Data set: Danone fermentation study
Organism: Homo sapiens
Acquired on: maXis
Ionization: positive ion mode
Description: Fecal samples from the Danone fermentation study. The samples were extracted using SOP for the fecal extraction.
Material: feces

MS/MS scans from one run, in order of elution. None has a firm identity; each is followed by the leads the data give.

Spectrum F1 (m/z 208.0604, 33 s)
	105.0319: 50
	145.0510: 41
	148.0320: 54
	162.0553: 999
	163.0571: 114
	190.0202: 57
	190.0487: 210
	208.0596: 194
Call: C10H10NO4+; most likely C10H9NO4 as [M+H]+. No structure assigned. This scan alone may not settle the call. (p = 0.88).
Peaks:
  162.0553 C9H8NO2+ loss of CH2O2
  190.0487 C10H8NO3+ loss of H2O
  208.0596 precursor

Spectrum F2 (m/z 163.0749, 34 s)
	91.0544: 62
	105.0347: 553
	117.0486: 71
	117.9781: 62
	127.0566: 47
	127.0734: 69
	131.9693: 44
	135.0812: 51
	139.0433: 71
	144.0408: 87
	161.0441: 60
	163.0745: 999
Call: Composition C10H11O2+; not identified further. This scan alone may not settle the call.

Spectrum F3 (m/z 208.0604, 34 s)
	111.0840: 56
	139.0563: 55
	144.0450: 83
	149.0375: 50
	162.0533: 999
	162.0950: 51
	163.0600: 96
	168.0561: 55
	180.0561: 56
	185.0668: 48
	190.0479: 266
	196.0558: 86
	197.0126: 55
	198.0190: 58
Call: Composition C10H10NO4+; not identified further. This scan alone may not settle the call.

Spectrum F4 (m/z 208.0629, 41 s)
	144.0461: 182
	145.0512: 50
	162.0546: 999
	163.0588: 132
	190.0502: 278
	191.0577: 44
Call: Tentative composition C7H14NO4S+. This scan alone may not settle the call.

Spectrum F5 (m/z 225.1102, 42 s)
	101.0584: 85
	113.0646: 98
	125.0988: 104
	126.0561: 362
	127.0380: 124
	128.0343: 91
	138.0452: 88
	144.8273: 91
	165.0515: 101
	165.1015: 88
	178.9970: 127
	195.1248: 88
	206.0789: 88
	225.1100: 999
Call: Unassigned.

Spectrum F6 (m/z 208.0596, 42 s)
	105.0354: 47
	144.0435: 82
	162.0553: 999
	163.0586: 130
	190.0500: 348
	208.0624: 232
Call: C10H10NO4+; most likely C10H9NO4 as [M+H]+. No structure assigned. This scan alone may not settle the call. (p = 0.87).
Peaks:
  144.0435 C9H6NO+ loss of CH2O2 + H2O
  162.0553 C9H8NO2+ loss of CH2O2
  190.0500 C10H8NO3+ loss of H2O
  208.0624 precursor

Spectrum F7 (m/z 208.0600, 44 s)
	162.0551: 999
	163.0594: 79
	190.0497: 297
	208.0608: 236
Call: C10H10NO4+; most likely C10H9NO4 as [M+H]+. No structure assigned. This scan alone may not settle the call. (p = 0.87).
Peaks:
  162.0551 C9H8NO2+ loss of CH2O2
  190.0497 C10H8NO3+ loss of H2O
  208.0608 precursor

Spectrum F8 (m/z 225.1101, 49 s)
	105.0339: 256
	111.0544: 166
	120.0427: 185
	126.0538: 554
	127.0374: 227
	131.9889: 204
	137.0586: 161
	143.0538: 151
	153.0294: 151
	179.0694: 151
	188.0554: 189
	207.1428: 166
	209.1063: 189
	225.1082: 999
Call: Fragments with one fitting formula: 153.0294 C6H5N2O3+.

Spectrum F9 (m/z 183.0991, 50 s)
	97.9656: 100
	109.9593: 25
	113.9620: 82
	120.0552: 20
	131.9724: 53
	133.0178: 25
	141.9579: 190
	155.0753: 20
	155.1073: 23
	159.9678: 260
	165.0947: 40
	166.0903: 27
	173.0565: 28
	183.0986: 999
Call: Reads as inorganic or metal-containing ion. (p = 0.80)

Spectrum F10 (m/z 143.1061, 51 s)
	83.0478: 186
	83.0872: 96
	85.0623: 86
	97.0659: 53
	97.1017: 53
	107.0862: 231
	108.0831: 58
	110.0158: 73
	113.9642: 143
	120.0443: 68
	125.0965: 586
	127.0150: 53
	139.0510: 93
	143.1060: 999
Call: Composition C8H15O2+; not identified further. This scan alone may not settle the call. (p = 0.95).
Peaks:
  97.1017 C7H13+ loss of CH2O2
  107.0862 C8H11+ loss of 2 H2O
  125.0965 C8H13O+ loss of H2O
  143.1060 precursor
Structure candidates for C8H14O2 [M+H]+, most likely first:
  gamma-Octanolactone, CCCCC1CCC(=O)O1, p=24%
  CCCC1CCCC(=O)O1, p=14%
  not listed, p=62%

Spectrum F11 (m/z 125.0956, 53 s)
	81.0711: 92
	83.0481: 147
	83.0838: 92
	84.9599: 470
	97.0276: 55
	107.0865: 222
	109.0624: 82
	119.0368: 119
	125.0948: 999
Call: Composition C8H13O+; not identified further. This scan alone may not settle the call.

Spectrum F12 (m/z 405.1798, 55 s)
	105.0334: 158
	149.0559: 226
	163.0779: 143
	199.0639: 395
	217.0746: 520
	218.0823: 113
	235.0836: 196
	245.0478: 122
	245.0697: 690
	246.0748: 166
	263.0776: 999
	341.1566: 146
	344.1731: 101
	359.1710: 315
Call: Tentative composition C22H26N2NaO4+. This scan alone may not settle the call.

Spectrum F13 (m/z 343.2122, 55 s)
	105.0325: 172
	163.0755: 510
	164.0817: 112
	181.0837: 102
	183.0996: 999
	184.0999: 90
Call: Tentative formulas, best first: C19H27N4O2+ (71% of fragment height).

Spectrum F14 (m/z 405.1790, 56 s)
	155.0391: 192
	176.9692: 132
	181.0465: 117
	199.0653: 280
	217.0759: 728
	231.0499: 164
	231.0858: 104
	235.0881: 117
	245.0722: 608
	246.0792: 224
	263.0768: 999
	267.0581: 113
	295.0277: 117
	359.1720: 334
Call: Tentative composition C22H26N2NaO4+. This scan alone may not settle the call.

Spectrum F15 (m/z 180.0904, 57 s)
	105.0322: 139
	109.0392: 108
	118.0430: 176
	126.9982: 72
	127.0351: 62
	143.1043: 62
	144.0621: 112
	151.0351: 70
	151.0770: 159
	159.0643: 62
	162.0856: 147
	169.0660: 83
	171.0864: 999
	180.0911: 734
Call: Fragments with one fitting formula: 109.0392 C5H5N2O+.

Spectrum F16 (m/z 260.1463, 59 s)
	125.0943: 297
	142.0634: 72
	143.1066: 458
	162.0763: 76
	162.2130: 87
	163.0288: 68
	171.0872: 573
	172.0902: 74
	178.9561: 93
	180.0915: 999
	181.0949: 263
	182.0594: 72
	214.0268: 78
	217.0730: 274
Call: Fragments with one fitting formula: 171.0872 C6H11N4O2+.

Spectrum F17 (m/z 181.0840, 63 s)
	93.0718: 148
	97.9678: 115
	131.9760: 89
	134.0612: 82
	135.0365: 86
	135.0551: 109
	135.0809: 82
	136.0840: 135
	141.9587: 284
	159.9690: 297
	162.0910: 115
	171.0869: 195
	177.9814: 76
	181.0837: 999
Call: Reads as inorganic or metal-containing ion. This scan alone may not settle the call. (p = 0.78)

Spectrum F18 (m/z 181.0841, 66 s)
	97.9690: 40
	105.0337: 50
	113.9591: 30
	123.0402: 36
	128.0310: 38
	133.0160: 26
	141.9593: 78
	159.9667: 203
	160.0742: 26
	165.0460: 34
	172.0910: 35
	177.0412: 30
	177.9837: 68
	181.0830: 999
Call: Reads as inorganic or metal-containing ion. This scan alone may not settle the call. (p = 0.76)

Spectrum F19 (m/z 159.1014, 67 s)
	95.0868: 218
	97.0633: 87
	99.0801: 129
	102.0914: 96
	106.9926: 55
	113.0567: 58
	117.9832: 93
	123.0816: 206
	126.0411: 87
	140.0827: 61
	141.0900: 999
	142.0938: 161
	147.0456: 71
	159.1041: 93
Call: C8H15O3+; most likely C8H14O3 as [M+H]+. No structure assigned. (p = 0.82).
Peaks:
  99.0801 C6H11O+ loss of C2H4O2
  141.0900 C8H13O2+ loss of H2O

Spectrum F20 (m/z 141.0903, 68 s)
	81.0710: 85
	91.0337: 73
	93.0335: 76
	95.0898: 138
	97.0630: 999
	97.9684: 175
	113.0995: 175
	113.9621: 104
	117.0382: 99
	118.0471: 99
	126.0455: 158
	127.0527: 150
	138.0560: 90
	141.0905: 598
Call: Composition C8H13O2+; not identified further. This scan alone may not settle the call. Some main peaks are unassigned, so the spectrum may be mixed.

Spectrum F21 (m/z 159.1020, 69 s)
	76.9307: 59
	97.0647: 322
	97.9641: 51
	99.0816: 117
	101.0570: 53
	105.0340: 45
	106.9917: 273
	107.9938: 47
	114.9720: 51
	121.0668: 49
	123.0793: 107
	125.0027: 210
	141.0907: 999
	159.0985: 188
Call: C8H15O3+; most likely C8H14O3 as [M+H]+. No structure assigned. This scan alone may not settle the call. (p = 0.90).
Peaks:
  97.0647 C6H9O+ loss of C2H6O2
  141.0907 C8H13O2+ loss of H2O

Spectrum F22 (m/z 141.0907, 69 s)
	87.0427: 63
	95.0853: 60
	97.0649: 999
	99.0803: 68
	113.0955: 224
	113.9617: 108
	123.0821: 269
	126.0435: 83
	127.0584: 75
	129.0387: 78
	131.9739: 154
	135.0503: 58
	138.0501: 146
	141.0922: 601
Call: Composition C8H13O2+; not identified further. This scan alone may not settle the call. (p = 0.96).
Peaks:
  95.0853 C7H11+ loss of CH2O2
  97.0649 C6H9O+ loss of C2H4O
  99.0803 C6H11O+ loss of C2H2O
  113.0955 C7H13O+ loss of CO
  141.0922 precursor

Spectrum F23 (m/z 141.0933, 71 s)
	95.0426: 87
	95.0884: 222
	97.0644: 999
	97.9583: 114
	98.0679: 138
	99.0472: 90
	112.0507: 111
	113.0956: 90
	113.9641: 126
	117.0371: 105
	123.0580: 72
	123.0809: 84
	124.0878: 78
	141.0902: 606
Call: Neutral losses: CH2O2 to 95.0884. Fragments with one fitting formula: 123.0809 C8H11O+.

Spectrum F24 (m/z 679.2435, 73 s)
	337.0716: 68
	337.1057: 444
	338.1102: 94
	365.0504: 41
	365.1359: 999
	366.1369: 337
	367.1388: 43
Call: Tentative composition C35H35N8O5S+. This scan alone may not settle the call. (p = 0.67).
Peaks:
  337.1057 C20H17O5+
Structure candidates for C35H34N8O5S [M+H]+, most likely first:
  [C-]#[N+]C(=Cc1cc2c(s1)-c1ccc(N(C)CCOC(=O)NCc3ccc(COc4nc(N)nc5nc[nH]c45)cc3)cc1C2(C)C)C(=O)OC, p=10%
  COC(=O)C(C#N)=Cc1cc2c(s1)-c1ccc(N(C)CCOC(=O)NCc3ccc(COc4nc(N)nc5nc[nH]c45)cc3)cc1C2(C)C, p=4%
  not listed, p=86%

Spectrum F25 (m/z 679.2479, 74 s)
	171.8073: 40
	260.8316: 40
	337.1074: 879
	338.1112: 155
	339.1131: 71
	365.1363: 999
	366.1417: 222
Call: Tentative composition C35H35N8O5S+. This scan alone may not settle the call. (p = 0.59).
Structure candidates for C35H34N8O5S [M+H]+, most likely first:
  [C-]#[N+]C(=Cc1cc2c(s1)-c1ccc(N(C)CCOC(=O)NCc3ccc(COc4nc(N)nc5nc[nH]c45)cc3)cc1C2(C)C)C(=O)OC, p=9%
  COC(=O)C(C#N)=Cc1cc2c(s1)-c1ccc(N(C)CCOC(=O)NCc3ccc(COc4nc(N)nc5nc[nH]c45)cc3)cc1C2(C)C, p=4%
  not listed, p=87%

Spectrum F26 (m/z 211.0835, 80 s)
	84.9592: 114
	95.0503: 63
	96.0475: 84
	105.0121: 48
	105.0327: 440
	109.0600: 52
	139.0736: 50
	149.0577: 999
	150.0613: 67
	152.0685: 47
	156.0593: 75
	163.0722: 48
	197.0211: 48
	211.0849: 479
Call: Tentative formulas, best first: C8H11N4O3+ (45% of fragment height).

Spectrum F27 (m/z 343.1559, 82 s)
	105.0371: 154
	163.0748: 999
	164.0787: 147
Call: Likely Di(propylene glycol) dibenzoate, CC(COCC(C)OC(=O)c1ccccc1)OC(=O)c1ccccc1 (C20H22O5, [M+H]+). This scan alone may not settle the call. (p = 0.71).
Peaks:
  163.0748 C10H11O2+ from *CC(C)OC(=O)c1ccccc1
Structure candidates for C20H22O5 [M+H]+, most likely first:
  Di(propylene glycol) dibenzoate, CC(COCC(C)OC(=O)c1ccccc1)OC(=O)c1ccccc1, p=71%
  2-(2-benzoyloxypropoxy)propyl benzoate, CC(COC(=O)c1ccccc1)OCC(C)OC(=O)c1ccccc1, p=5%
  not listed, p=24%

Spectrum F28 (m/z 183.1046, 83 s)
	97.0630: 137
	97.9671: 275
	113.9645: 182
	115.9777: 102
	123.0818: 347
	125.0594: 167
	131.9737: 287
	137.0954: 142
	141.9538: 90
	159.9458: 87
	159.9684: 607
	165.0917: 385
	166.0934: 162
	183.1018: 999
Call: Unknown.

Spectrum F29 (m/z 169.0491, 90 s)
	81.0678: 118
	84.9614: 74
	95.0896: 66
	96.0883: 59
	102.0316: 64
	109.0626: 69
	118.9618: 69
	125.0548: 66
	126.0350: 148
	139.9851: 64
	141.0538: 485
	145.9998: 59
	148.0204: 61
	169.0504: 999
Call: C8H9O4+; most likely C8H8O4 as [M+H]+. No structure assigned.
